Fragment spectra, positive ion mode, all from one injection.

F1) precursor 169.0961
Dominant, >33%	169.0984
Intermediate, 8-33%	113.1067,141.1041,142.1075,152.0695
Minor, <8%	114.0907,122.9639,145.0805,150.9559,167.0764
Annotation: Neutral losses: NH3 to 152.0695. By mass alone: 113.1067 C6H13N2+. Elutes at 60 s.

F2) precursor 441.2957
Dominant, >33%	441.2939 [C26H42NaO4+ (precursor)]
Intermediate, 8-33%	315.1545 [C17H24NaO4+]
Minor, <8%	171.0048,189.0035,190.9883,303.1056,307.2590 [C18H36NaO2+],315.1766,316.1491,316.1604
Annotation: Tentative composition C26H42NaO4+. The call may need more than this one scan. Elutes at 849 s.
Possible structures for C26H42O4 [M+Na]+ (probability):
Diisononyl phthalate, CC(C)CCCCCCOC(=O)c1ccccc1C(=O)OCCCCCCC(C)C (0.28)
Bis(3,5,5-trimethylhexyl) phthalate, CC(CCOC(=O)c1ccccc1C(=O)OCCC(C)CC(C)(C)C)CC(C)(C)C (0.06)
bis(2,4-dimethylheptyl) benzene-1,2-dicarboxylate, CCCC(C)CC(C)COC(=O)c1ccccc1C(=O)OCC(C)CC(C)CCC (0.04)
Dinonyl phthalate, CCCCCCCCCOC(=O)c1ccccc1C(=O)OCCCCCCCCC (0.03)
not listed (0.59)

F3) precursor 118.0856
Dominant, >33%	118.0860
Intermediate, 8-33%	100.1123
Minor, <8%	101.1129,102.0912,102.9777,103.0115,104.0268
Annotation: Tentative composition C5H12NO2+. Elutes at 526 s.

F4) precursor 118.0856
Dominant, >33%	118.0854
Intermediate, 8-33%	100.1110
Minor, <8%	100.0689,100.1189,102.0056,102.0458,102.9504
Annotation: Tentative composition C5H12NO2+. A better scan would help confirm this. Elutes at 964 s.

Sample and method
Species named by the depositors: Environmental
Mass spectrometer: Agilent 6545 LC/Q-TOF
Material: ex vivo human gut microbiome community
Title: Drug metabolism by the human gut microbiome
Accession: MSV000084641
